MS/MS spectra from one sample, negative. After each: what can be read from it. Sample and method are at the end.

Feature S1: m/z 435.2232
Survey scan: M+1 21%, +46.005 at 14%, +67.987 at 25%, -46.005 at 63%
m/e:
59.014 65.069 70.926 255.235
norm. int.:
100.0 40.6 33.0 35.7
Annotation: Ion formula probably C20H35O10-. A better scan would help confirm this. Elutes at 12.8 min. CE 30.

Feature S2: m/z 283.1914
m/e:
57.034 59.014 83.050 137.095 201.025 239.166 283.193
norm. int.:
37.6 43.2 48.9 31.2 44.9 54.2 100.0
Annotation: Ion formula probably C16H27O4-. A better scan would help confirm this. The spectrum may be mixed. Elutes at 12.8 min. CE 30.
Fragment ions: 57.034: C3H5O-; 59.014: C2H3O2-; 83.050: C5H7O-; 239.166: C14H23O3-; 283.193: C16H27O4- precursor

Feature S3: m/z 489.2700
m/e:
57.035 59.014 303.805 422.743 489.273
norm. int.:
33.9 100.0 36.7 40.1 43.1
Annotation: Ion formula probably C24H41O10-. A better scan would help confirm this. The spectrum may be mixed. Elutes at 12.8 min. CE 30.
Fragment ions: 57.035: C3H5O-; 59.014: C2H3O2-; 489.273: C24H41O10- precursor

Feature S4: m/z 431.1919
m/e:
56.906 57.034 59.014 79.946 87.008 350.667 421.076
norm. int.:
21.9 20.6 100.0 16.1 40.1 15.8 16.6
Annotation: Ion formula probably C20H31O10-. The spectrum may be mixed. Elutes at 12.8 min. CE 30.
Fragment ions: 57.034: C3H5O-; 59.014: C2H3O2-; 87.008: C3H3O3-

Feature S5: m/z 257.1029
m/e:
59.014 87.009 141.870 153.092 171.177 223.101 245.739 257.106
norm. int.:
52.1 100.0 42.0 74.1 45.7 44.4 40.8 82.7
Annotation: Ion formula probably C12H17O6-. The spectrum may be mixed. Elutes at 12.8 min. CE 30.
Fragment ions: 59.014: C2H3O2-; 87.009: C3H3O3-; 153.092: C9H13O2-

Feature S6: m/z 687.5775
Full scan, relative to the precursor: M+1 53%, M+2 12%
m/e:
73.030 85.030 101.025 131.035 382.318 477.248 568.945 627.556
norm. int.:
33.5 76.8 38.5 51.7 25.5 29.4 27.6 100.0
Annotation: Ion formula probably C40H79O8-. A better scan would help confirm this. Elutes at 12.8 min. CE 30.
Fragment ions: 73.030: C3H5O2-; 85.030: C4H5O2-; 101.025: C4H5O3-; 131.035: C5H7O4-; 627.556: C38H75O6-

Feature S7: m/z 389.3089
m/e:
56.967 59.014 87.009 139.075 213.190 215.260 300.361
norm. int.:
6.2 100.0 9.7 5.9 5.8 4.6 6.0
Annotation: Candidate ion formulas, none certain: C22H45O3S-, score 0.26. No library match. The spectrum may be mixed. Elutes at 12.8 min. CE 30.

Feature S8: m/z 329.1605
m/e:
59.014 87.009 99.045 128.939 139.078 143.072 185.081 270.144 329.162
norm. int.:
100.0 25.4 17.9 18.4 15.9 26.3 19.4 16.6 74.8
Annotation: Ion formula probably C16H25O7-. A better scan would help confirm this. The spectrum may be mixed. Elutes at 12.8 min. CE 30.
Fragment ions: 59.014: C2H3O2-; 87.009: C3H3O3-; 99.045: C5H7O2-; 143.072: C7H11O3-; 185.081: C9H13O4-; 329.162: C16H25O7- precursor

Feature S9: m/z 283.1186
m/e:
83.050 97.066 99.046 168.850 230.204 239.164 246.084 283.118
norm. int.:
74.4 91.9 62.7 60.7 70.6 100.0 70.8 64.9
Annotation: Ion formula probably C14H19O6-. A better scan would help confirm this. The spectrum may be mixed. Elutes at 12.8 min. CE 30.

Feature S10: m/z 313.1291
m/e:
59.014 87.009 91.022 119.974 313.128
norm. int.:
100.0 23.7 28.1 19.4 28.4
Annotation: Ion formula probably C15H21O7-. A better scan would help confirm this. The spectrum may be mixed. Elutes at 12.8 min. CE 30.
Fragment ions: 59.014: C2H3O2-; 87.009: C3H3O3-; 313.128: C15H21O7- precursor

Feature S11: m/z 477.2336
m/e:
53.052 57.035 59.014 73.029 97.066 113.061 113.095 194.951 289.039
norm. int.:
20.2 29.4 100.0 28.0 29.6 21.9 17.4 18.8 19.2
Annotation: Ion formula probably C22H37O11-. The spectrum may be mixed. Elutes at 12.9 min. CE 30.
Fragment ions: 57.035: C3H5O-; 59.014: C2H3O2-; 73.029: C3H5O2-; 97.066: C6H9O-; 113.061: C6H9O2-

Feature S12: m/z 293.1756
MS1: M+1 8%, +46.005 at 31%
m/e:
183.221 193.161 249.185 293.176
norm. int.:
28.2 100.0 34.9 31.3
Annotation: Likely formula C17H26O4 ([M-H]-, ion C17H25O4-). Elutes at 12.9 min. CE 30.

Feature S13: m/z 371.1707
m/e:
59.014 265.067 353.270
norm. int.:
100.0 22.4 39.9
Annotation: Ion formula probably C18H27O8-. The spectrum may be mixed. Elutes at 12.9 min. CE 30.
Fragment ions: 59.014: C2H3O2-

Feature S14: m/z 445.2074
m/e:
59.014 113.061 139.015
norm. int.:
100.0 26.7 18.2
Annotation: Ion formula probably C21H33O10-. The spectrum may be mixed. Elutes at 12.9 min. CE 30.
Fragment ions: 59.014: C2H3O2-; 113.061: C6H9O2-

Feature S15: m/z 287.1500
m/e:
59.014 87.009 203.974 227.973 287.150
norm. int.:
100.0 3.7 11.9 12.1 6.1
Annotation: Ion formula probably C14H23O6-. The spectrum may be mixed. Elutes at 12.9 min. CE 30.
Fragment ions: 59.014: C2H3O2-; 287.150: C14H23O6- precursor

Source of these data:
Organism or sample type: Caenorhabditis elegans
Mass spectrometer: Thermo Orbitrap ID-X Tribrid
Method: negative mode lipidomics, C18
Genotype: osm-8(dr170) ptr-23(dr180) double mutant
Material: whole worms (day 1 adults)
Time: day 1 adult
Medium: NGM plates with OP50, 51 mM NaCl
This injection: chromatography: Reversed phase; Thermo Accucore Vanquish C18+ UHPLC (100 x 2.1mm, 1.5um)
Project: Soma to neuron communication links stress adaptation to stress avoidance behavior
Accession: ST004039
